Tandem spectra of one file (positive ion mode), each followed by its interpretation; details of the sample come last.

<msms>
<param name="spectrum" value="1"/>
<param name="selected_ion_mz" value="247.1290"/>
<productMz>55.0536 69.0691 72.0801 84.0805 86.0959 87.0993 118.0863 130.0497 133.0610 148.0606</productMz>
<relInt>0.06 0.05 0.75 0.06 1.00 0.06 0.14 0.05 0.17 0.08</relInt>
<assignment>"C4H7+ (C6H12N2O5 lost)" "C5H9+ (C5H10N2O5 lost)" "C4H10N+ (C6H9NO5 lost)" "C5H10N+ (C5H9NO5 lost)" "C5H12N+ (C5H7NO5 lost)" "" "C5H12NO2+ (C5H7NO3 lost)" "C5H8NO3+ (C5H11NO2 lost)" "C4H9N2O3+ (C6H10O2 lost)" "C5H10NO4+ (C5H9NO lost)"</assignment>
</msms>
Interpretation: [M+H]+ of C10H18N2O5; probably Val-Glu, CC(C)C(N)C(=O)NC(CCC(=O)O)C(=O)O or a near isomer. Retention time: 87 s.
Possible structures for C10H18N2O5 [M+H]+ (probability): 0.71 Val-Glu, CC(C)C(N)C(=O)NC(CCC(=O)O)C(=O)O | 0.29 something else

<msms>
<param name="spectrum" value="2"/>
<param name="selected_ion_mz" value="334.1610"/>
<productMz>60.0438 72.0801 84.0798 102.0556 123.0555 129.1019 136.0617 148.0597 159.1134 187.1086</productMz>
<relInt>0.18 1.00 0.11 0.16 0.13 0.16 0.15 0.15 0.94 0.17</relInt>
<assignment>"C2H6NO+" "C4H10N+" "" "C4H8NO2+" "C6H7N2O+" "C6H13N2O+" "" "C5H10NO4+ (C8H14N2O3 lost)" "C7H15N2O2+ (C6H9NO5 lost)" "C8H15N2O3+ (C5H9NO4 lost)"</assignment>
</msms>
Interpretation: Tentatively Ser-Val-Glu, CC(C)C(NC(=O)C(N)CO)C(=O)NC(CCC(=O)O)C(=O)O or a related isomer (C13H23N3O7, [M+H]+). Retention time: 89 s.
Possible structures for C13H23N3O7 [M+H]+ (probability): 0.55 Ser-Val-Glu, CC(C)C(NC(=O)C(N)CO)C(=O)NC(CCC(=O)O)C(=O)O | 0.45 something else

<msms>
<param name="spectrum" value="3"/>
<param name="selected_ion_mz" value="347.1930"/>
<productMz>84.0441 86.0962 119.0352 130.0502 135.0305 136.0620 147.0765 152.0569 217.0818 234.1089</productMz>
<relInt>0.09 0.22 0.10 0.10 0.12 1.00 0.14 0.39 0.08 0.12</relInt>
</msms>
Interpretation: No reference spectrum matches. No confident formula. By mass alone: 147.0765 C5H11N2O3+, 136.0620 C5H6N5+, 135.0305 C5H3N4O+, 130.0502 C5H8NO3+, 119.0352 C5H3N4+, 86.0962 C5H12N+, 84.0441 C4H6NO+. Commonly read as 136.0620 (protonated adenine), 86.0962 (leucine or isoleucine immonium), though other structures fit. Retention time: 90 s.

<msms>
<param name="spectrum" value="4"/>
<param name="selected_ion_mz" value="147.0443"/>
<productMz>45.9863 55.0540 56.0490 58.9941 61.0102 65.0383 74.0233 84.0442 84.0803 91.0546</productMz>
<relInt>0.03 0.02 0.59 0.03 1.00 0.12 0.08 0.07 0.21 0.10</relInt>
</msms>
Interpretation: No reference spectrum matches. No confident formula. By mass alone: 91.0546 C7H7+, 84.0803 C5H10N+, 84.0442 C4H6NO+, 65.0383 C5H5+, 56.0490 C3H6N+. Commonly read as 84.0803 (lysine or pipecolate immonium), though other structures fit. Retention time: 91 s.

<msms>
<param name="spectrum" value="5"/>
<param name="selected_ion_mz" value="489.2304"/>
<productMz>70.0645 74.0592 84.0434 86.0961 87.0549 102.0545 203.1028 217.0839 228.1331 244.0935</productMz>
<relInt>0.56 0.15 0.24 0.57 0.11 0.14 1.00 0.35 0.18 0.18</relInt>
<assignment>"C4H8N+" "" "" "C5H12N+" "C3H7N2O+" "C4H8NO2+" "C8H15N2O4+" "C9H9N6O+" "C8H16N6O2+•" "C9H14N3O5+"</assignment>
</msms>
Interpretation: Best ion formula, uncertain: C19H33N6O9+. Retention time: 91 s.

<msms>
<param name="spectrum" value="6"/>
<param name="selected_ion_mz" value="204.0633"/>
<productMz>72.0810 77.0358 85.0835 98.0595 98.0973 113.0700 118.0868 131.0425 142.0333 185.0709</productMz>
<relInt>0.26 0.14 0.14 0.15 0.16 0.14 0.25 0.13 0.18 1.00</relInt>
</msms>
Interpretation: Ion formula C9H11NNaO3+; adduct and structure open. Another ion of the same compound would help confirm this. Much of the strong signal is not assigned to this ion. Retention time: 92 s.

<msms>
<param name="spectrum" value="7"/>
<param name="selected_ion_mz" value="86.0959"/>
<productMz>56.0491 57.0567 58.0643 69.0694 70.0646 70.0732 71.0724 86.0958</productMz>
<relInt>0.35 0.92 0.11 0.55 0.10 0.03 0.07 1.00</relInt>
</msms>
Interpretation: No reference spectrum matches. No confident formula. Mass differences fit NH3 to 69.0694, C2H4 to 58.0643. By mass alone: 70.0646 C4H8N+, 69.0694 C5H9+, 56.0491 C3H6N+. Retention time: 95 s.

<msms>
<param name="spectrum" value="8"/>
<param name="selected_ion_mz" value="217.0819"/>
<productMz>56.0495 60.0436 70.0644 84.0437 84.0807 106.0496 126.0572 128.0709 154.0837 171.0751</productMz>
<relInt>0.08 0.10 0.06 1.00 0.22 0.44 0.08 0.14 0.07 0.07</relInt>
<assignment>"C3H6N+ (C5H7NO5 lost)" "C2H6NO+ (C6H7NO4 lost)" "C4H8N+ (C4H5NO5 lost)" "C4H6NO+ (C4H7NO4 lost)" "C5H10N+ (C3H3NO5 lost)" "C3H8NO3+ (C5H5NO2 lost)" "" "C6H10NO2+ (C2H3NO3 lost)" "" ""</assignment>
</msms>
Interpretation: Ion C8H13N2O5+, likely [M+H]+ of C8H12N2O5; structure open. Retention time: 95 s.
Possible structures (probability): 0.43 O=C1CCC(C(=O)NC(CO)C(=O)O)N1 as [M+H]+ | 0.07 H-glu-ser-oh, NC(CCC(=O)O)C(=O)NC(CO)C(=O)O as [M+H-H2O]+ | 0.50 something else

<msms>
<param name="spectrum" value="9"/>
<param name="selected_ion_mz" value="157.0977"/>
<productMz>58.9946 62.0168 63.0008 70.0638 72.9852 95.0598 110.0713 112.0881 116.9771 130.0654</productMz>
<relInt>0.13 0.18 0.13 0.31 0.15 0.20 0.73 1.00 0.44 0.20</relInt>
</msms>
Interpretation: Best ion formula, uncertain: C7H13N2O2+. This scan alone may not settle the call. Retention time: 98 s.

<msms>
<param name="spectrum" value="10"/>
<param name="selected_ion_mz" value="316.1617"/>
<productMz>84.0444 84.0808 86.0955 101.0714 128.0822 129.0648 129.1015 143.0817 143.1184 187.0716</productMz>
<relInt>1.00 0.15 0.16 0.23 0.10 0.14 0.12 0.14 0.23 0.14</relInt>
<assignment>"C4H6NO+" "C5H10N+" "C5H12N+" "C4H9N2O+" "C5H10N3O+ (C7H12N2O4 lost)" "" "C6H13N2O+ (C6H9N3O4 lost)" "C6H11N2O2+ (C6H11N3O3 lost)" "C7H15N2O+ (C5H7N3O4 lost)" "C7H11N2O4+ (C5H11N3O lost)"</assignment>
</msms>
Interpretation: Best ion formula, uncertain: C12H22N5O5+. Retention time: 100 s.
Possible structures for C12H21N5O5 [M+H]+ (probability): 0.44 N2-Acetyl-glutaminyl-glutamamide, CC(=O)NC(CCC(N)=O)C(=O)NC(CCC(N)=O)C(N)=O | 0.56 something else

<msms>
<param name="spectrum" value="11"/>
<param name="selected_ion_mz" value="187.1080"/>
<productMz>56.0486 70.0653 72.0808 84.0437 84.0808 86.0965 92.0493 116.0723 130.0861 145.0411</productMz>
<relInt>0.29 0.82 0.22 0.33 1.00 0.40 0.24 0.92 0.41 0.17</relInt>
<assignment>"C3H6N+ (C5H9NO3 lost)" "C4H8N+ (C4H7NO3 lost)" "C4H10N+ (C4H5NO3 lost)" "C4H6NO+ (C4H9NO2 lost)" "C5H10N+ (C3H5NO3 lost)" "C5H12N+ (C3H3NO3 lost)" "C6H6N+ (C2H9NO3 lost)" "" "C6H12NO2+ (C2H3NO lost)" ""</assignment>
</msms>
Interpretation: Ion C8H15N2O3+, likely [M+H]+ of C8H14N2O3; structure open. Likely class: Carboxylic acids and derivatives. Retention time: 100 s.
Possible structures for C8H14N2O3 [M+H]+ (probability): 0.46 Alanyl-proline, CC(N)C(=O)N1CCCC1C(=O)O | 0.54 something else

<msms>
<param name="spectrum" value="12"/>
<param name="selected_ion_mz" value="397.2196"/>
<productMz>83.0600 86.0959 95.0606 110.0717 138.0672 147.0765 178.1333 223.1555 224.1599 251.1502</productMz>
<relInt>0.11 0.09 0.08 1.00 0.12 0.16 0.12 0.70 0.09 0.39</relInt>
<assignment>"C4H7N2+" "C5H12N+" "C5H7N2+" "C5H8N3+" "C6H8N3O+" "C5H11N2O3+" "C10H16N3+" "C11H19N4O+ (C6H10N2O4 lost)" "" "C12H19N4O2+ (C5H10N2O3 lost)"</assignment>
</msms>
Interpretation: Tentatively CCC(C)C(NC(=O)C(N)Cc1cnc[nH]1)C(=O)NC(CCC(N)=O)C(=O)O or a related isomer (C17H28N6O5, [M+H]+). Retention time: 102 s.
Possible structures for C17H28N6O5 [M+H]+ (probability): 0.18 CCC(C)C(NC(=O)C(N)Cc1cnc[nH]1)C(=O)NC(CCC(N)=O)C(=O)O | 0.10 CC(C)CC(NC(=O)C(N)Cc1cnc[nH]1)C(=O)NC(CCC(N)=O)C(=O)O | 0.72 something else

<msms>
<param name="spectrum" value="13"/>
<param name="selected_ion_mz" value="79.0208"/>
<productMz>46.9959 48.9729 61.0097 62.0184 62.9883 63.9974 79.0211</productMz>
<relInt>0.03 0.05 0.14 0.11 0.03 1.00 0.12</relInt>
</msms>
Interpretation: Likely Dimethyl sulfoxide, C[S+](C)[O-] (C2H6OS, [M+H]+). Retention time: 103 s.
Possible structures for C2H6OS [M+H]+ (probability): 0.78 Dimethyl sulfoxide, C[S+](C)[O-] | 0.22 something else

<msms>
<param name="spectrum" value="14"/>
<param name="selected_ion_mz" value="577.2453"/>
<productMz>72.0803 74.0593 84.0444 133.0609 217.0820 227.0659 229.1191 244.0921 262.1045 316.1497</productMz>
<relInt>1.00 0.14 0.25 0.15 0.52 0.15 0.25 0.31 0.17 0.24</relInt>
<assignment>"C4H10N+" "C3H8NO+" "C4H6NO+" "C4H9N2O3+" "C8H13N2O5+" "C9H11N2O5+" "" "C9H14N3O5+" "C9H16N3O6+" "C13H22N3O6+"</assignment>
</msms>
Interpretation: Ion C22H37N6O12+, likely [M+H]+ of C22H36N6O12; structure open. Retention time: 105 s.
Possible structures for C22H36N6O12 [M+H]+ (probability): 0.10 CC(C)C(NC(=O)C(CC(=O)O)NC(=O)C(N)C(C)O)C(=O)NC(CCC(=O)O)C(=O)NC(CC(N)=O)C(=O)O (in silico) | 0.90 something else

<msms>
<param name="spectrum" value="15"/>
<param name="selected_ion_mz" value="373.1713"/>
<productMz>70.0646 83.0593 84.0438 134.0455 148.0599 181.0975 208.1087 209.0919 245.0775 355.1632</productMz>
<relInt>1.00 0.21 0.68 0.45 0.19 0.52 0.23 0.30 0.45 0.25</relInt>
<assignment>"C4H8N+" "" "C4H6NO+" "C4H8NO4+" "C5H10NO4+" "C9H13N2O2+ (C6H12N2O5 lost)" "C10H14N3O2+ (C5H11NO5 lost)" "C10H13N2O3+ (C5H12N2O4 lost)" "C9H13N2O6+ (C6H12N2O lost)" ""</assignment>
</msms>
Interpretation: Tentatively Gln-Pro-Glu, NC(=O)CCC(N)C(=O)N1CCCC1C(=O)NC(CCC(=O)O)C(=O)O or a related isomer (C15H24N4O7, [M+H]+). Retention time: 106 s.
Possible structures for C15H24N4O7 [M+H]+ (probability): 0.37 Gln-Pro-Glu, NC(=O)CCC(N)C(=O)N1CCCC1C(=O)NC(CCC(=O)O)C(=O)O | 0.63 something else

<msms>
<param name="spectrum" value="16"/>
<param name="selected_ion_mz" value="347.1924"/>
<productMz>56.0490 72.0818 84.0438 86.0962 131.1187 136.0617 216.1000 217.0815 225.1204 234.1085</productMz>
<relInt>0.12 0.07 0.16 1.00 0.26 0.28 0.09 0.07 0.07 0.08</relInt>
<assignment>"C3H6N+" "C4H10N+" "C4H6NO+" "C5H12N+" "C6H15N2O+" "" "" "C8H13N2O5+ (C6H14N2O lost)" "C6H17N4O5+ (C8H10O lost)" "C8H16N3O5+ (C6H11NO lost)"</assignment>
</msms>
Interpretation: Tentatively Leu-Gln-Ser, CC(C)CC(N)C(=O)NC(CCC(N)=O)C(=O)NC(CO)C(=O)O or a related isomer (C14H26N4O6, [M+H]+). Retention time: 112 s.
Possible structures for C14H26N4O6 [M+H]+ (probability): 0.36 Leu-Gln-Ser, CC(C)CC(N)C(=O)NC(CCC(N)=O)C(=O)NC(CO)C(=O)O | 0.09 Ile-Gln-Ser, CCC(C)C(N)C(=O)NC(CCC(N)=O)C(=O)NC(CO)C(=O)O | 0.55 something else

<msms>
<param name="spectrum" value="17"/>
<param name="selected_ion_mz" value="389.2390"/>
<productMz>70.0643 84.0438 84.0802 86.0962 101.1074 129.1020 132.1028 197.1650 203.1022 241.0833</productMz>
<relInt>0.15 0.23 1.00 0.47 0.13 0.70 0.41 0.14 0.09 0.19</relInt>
<assignment>"C4H8N+" "C4H6NO+" "C5H10N+" "C5H12N+" "C5H13N2+" "C6H13N2O+" "C6H14NO2+" "C11H21N2O+ (C6H12N2O5 lost)" "C8H15N2O4+ (C9H18N2O2 lost)" ""</assignment>
</msms>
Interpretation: Tentatively Lys-Ile-Glu, CCC(C)C(NC(=O)C(N)CCCCN)C(=O)NC(CCC(=O)O)C(=O)O or a related isomer (C17H32N4O6, [M+H]+). Retention time: 112 s.
Possible structures for C17H32N4O6 [M+H]+ (probability): 0.29 Lys-Ile-Glu, CCC(C)C(NC(=O)C(N)CCCCN)C(=O)NC(CCC(=O)O)C(=O)O | 0.09 Lys-Leu-Glu, CC(C)CC(NC(=O)C(N)CCCCN)C(=O)NC(CCC(=O)O)C(=O)O | 0.62 something else

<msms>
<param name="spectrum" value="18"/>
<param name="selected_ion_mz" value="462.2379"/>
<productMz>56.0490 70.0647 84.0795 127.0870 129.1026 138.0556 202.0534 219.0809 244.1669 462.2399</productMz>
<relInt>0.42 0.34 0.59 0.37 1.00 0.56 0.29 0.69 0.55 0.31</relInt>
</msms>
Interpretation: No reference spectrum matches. No confident formula. By mass alone: 138.0556 C7H8NO2+, 129.1026 C6H13N2O+, 127.0870 C6H11N2O+, 70.0647 C4H8N+, 56.0490 C3H6N+. Commonly read as 70.0647 (proline immonium), though other structures fit. Retention time: 113 s.

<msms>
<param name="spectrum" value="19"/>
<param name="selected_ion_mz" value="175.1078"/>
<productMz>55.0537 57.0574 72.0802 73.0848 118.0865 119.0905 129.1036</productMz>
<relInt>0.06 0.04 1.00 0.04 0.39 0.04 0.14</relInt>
<assignment>"C4H7+ (C3H8N2O3 lost)" "" "C4H10N+ (C3H5NO3 lost)" "" "C5H12NO2+ (C2H3NO lost)" "" ""</assignment>
</msms>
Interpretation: Tentatively Gly-Val, CC(C)C(NC(=O)CN)C(=O)O or a related isomer (C7H14N2O3, [M+H]+). Likely class: Carboxylic acids and derivatives. Retention time: 115 s.
Possible structures for C7H14N2O3 [M+H]+ (probability): 0.56 Gly-Val, CC(C)C(NC(=O)CN)C(=O)O | 0.04 Glycylnorvaline, CCCC(NC(=O)CN)C(=O)O | 0.40 something else

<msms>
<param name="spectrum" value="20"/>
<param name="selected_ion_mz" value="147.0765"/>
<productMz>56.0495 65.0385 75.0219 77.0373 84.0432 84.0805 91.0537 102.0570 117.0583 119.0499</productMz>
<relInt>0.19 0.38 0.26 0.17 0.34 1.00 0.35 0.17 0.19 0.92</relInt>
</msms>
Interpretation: Ion C5H11N2O3+, likely [M+H]+ of C5H10N2O3; structure open. Retention time: 118 s.

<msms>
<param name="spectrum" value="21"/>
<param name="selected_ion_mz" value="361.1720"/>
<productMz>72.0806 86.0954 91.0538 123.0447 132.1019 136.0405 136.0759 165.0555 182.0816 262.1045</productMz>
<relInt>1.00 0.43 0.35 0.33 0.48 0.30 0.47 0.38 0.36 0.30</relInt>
<assignment>"C4H10N+" "" "C7H7+" "C7H7O2+" "C6H14NO2+" "" "C8H10NO+" "C9H9O3+ (C5H16N4O4 lost)" "C9H12NO3+ (C5H13N3O4 lost)" "C9H16N3O6+ (C5H9NO lost)"</assignment>
</msms>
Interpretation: Tentatively Val-Asn-Glu, CC(C)C(N)C(=O)NC(CC(N)=O)C(=O)NC(CCC(=O)O)C(=O)O or a related isomer (C14H24N4O7, [M+H]+). Retention time: 119 s.
Possible structures for C14H24N4O7 [M+H]+ (probability): 0.42 Val-Asn-Glu, CC(C)C(N)C(=O)NC(CC(N)=O)C(=O)NC(CCC(=O)O)C(=O)O | 0.58 something else

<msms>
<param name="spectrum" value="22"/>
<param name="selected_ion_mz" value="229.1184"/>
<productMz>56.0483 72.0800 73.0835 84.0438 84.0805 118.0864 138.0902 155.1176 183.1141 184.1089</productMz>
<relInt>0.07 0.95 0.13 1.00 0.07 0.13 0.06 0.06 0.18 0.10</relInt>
<assignment>"" "C4H10N+ (C6H7NO4 lost)" "" "C4H6NO+ (C6H11NO3 lost)" "C5H10N+ (C5H7NO4 lost)" "C5H12NO2+ (C5H5NO2 lost)" "" "C8H15N2O+ (C2H2O3 lost)" "" ""</assignment>
</msms>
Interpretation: Ion formula C10H17N2O4+; adduct and structure open. This scan alone may not settle the call. Retention time: 119 s.
Possible structures (probability): 0.15 Pyroglutamylvaline, CC(C)C(NC(=O)C1CCC(=O)N1)C(=O)O as [M+H]+ | 0.06 H-glu-val-oh, CC(C)C(NC(=O)C(N)CCC(=O)O)C(=O)O as [M+H-H2O]+ | 0.79 something else

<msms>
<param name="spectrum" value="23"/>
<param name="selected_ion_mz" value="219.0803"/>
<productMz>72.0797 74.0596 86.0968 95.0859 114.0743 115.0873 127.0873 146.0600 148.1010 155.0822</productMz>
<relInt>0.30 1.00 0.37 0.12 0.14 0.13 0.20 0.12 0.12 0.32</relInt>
<assignment>"" "C3H8NO+ (C5H7NO2S lost)" "C5H12N+ (C3H3NO3S lost)" "C7H11+ (CH4N2O3S lost)" "" "C5H11N2O+ (C3H4O2S lost)" "C6H11N2O+ (C2H4O2S lost)" "" "" "C7H11N2O2+ (CH4OS lost)"</assignment>
</msms>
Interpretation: Ion C8H15N2O3S+, likely [M+H]+ of C8H14N2O3S; structure open. This scan alone may not settle the call. Retention time: 121 s.

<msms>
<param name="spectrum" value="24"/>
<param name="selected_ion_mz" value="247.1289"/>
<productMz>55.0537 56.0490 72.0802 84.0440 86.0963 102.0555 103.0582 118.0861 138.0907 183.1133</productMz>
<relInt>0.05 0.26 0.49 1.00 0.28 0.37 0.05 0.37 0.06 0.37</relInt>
<assignment>"C4H7+ (C6H12N2O5 lost)" "C3H6N+ (C7H13NO5 lost)" "C4H10N+ (C6H9NO5 lost)" "C4H6NO+ (C6H13NO4 lost)" "C5H12N+ (C5H7NO5 lost)" "C4H8NO2+ (C6H11NO3 lost)" "" "C5H12NO2+ (C5H7NO3 lost)" "C8H12NO+ (C2H7NO4 lost)" "C9H15N2O2+ (CH2O2 + H2O lost)"</assignment>
</msms>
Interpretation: Tentatively H-glu-val-oh, CC(C)C(NC(=O)C(N)CCC(=O)O)C(=O)O or a related isomer (C10H18N2O5, [M+H]+). Retention time: 123 s.
Possible structures for C10H18N2O5 [M+H]+ (probability): 0.63 H-glu-val-oh, CC(C)C(NC(=O)C(N)CCC(=O)O)C(=O)O | 0.04 gamma-glutamylvaline, CC(C)C(NC(=O)CCC(N)C(=O)O)C(=O)O | 0.33 something else

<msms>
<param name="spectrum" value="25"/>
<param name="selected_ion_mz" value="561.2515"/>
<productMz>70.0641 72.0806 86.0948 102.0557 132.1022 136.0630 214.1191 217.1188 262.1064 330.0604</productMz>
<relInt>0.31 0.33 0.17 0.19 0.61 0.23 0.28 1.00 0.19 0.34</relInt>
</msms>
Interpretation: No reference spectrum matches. No confident formula. By mass alone: 132.1022 C6H14NO2+, 102.0557 C4H8NO2+, 72.0806 C4H10N+. Retention time: 127 s.

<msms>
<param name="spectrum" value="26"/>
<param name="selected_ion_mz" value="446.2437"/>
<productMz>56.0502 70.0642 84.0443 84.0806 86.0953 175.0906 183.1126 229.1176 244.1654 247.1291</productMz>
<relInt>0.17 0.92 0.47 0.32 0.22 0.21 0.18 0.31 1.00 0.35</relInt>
<assignment>"C3H6N+" "" "C4H6NO+" "C5H10N+" "" "C7H15N2OS+" "C9H15N2O2+" "C10H17N2O4+" "C11H22N3O3+" "C10H19N2O5+ (C9H17N3S lost)"</assignment>
</msms>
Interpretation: Ion C19H36N5O5S+, likely [M+H]+ of C19H35N5O5S; structure open. This scan alone may not settle the call. Retention time: 128 s.
Possible structures for C19H35N5O5S [M+H]+ (probability): 0.21 CSCCC(N)C(=O)NC(C)C(=O)N1CCCC1C(=O)NC(CCCCN)C(=O)O (in silico) | 0.79 something else

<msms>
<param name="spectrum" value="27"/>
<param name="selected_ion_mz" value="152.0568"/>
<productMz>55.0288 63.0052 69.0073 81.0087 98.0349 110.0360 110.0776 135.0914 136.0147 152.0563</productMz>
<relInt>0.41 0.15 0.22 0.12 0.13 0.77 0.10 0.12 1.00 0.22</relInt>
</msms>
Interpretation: Ion formula C5H6N5O+; adduct and structure open. Retention time: 130 s.

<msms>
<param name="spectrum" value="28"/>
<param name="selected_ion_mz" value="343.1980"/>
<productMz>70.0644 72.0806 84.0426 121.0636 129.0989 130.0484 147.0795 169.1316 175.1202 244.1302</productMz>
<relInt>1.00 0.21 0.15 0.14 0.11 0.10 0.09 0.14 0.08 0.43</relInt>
<assignment>"C4H8N+" "C4H10N+" "" "C6H7N3+•" "" "" "" "" "" "C10H18N3O4+ (C5H9NO lost)"</assignment>
</msms>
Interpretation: Tentatively Val-Pro-Gln, CC(C)C(N)C(=O)N1CCCC1C(=O)NC(CCC(N)=O)C(=O)O or a related isomer (C15H26N4O5, [M+H]+). Likely class: Carboxylic acids and derivatives. Retention time: 130 s.
Possible structures for C15H26N4O5 [M+H]+ (probability): 0.54 Val-Pro-Gln, CC(C)C(N)C(=O)N1CCCC1C(=O)NC(CCC(N)=O)C(=O)O | 0.46 something else

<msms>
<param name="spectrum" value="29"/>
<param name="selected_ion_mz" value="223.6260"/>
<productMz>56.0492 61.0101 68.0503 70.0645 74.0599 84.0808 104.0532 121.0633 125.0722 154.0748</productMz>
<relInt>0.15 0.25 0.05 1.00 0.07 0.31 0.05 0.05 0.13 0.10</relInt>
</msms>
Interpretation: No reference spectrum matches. No confident formula. Retention time: 135 s.

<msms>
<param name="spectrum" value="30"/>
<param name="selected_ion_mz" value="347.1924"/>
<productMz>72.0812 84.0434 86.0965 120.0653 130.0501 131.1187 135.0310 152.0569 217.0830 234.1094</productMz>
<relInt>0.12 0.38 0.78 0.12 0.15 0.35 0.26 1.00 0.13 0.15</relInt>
<assignment>"C4H10N+" "" "C5H12N+" "C4H10NO3+" "C5H8NO3+" "C6H15N2O+" "C5H3N4O+" "" "C8H13N2O5+ (C6H14N2O lost)" "C8H16N3O5+ (C6H11NO lost)"</assignment>
</msms>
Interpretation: Ion C14H27N4O6+, likely [M+H]+ of C14H26N4O6; structure open. Retention time: 136 s.
Possible structures for C14H26N4O6 [M+H]+ (probability): 0.15 Ile-Ser-Gln, CCC(C)C(N)C(=O)NC(CO)C(=O)NC(CCC(N)=O)C(=O)O | 0.85 something else

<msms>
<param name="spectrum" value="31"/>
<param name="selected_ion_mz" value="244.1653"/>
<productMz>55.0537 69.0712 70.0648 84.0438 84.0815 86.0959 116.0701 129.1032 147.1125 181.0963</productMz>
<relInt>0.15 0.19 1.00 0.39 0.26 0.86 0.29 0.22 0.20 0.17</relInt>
<assignment>"C4H7+ (C7H15N3O3 lost)" "" "C4H8N+ (C7H14N2O3 lost)" "C4H6NO+ (C7H16N2O2 lost)" "C5H10N+ (C6H12N2O3 lost)" "C5H12N+ (C6H10N2O3 lost)" "C5H10NO2+ (C6H12N2O lost)" "C6H13N2O+ (C5H9NO2 lost)" "C6H15N2O2+ (C5H7NO lost)" ""</assignment>
</msms>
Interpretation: Best ion formula, uncertain: C11H22N3O3+. Likely class: Carboxylic acids and derivatives. Possibly formed in the source. Retention time: 137 s.

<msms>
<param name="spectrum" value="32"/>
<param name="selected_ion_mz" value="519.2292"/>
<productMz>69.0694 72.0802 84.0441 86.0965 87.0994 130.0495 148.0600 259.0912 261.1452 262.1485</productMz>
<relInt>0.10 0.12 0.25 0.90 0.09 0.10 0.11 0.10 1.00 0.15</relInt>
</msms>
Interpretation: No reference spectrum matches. No confident formula. By mass alone: 130.0495 C5H8NO3+, 86.0965 C5H12N+, 84.0441 C4H6NO+, 72.0802 C4H10N+, 69.0694 C5H9+. Commonly read as 86.0965 (leucine or isoleucine immonium), 84.0441 (glutamate or glutamine fragment), though other structures fit. Retention time: 137 s.

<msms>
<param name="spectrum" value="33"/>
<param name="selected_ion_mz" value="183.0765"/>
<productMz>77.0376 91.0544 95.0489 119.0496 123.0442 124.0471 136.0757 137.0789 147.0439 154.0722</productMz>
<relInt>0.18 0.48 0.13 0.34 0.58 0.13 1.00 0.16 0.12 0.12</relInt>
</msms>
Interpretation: Ion C8H11N2O3+, likely [M+H]+ of C8H10N2O3; structure open. Retention time: 138 s.

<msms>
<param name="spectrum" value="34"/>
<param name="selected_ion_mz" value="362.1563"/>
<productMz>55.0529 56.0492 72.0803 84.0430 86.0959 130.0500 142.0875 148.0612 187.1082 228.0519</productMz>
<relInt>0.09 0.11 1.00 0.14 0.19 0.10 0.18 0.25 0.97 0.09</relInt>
<assignment>"" "C3H6N+" "C4H10N+" "" "C5H12N+" "C5H8NO3+" "" "C5H10NO4+" "C8H15N2O3+ (C6H9NO5 lost)" ""</assignment>
</msms>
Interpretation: Tentatively Asp-Val-Glu, CC(C)C(NC(=O)C(N)CC(=O)O)C(=O)NC(CCC(=O)O)C(=O)O or a related isomer (C14H23N3O8, [M+H]+). Retention time: 140 s.
Possible structures for C14H23N3O8 [M+H]+ (probability): 0.42 Asp-Val-Glu, CC(C)C(NC(=O)C(N)CC(=O)O)C(=O)NC(CCC(=O)O)C(=O)O | 0.07 Val-Asp-Glu, CC(C)C(N)C(=O)NC(CC(=O)O)C(=O)NC(CCC(=O)O)C(=O)O | 0.51 something else

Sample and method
Organism: Pseudomonas aeruginosa
Acquired on: timsTOF Pro
Preparation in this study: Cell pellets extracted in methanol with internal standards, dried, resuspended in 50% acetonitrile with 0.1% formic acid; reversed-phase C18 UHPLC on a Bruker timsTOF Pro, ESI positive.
Run details: material: bacterial cell pellet; extract: methanol; medium: LB medium; strain: isolate CH2690; method: reversed-phase C18 LC-MS, ESI positive, timsTOF Pro; time: grown to OD600 about 2
Data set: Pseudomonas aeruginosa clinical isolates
Keywords: Pseudomonas aeruginosa
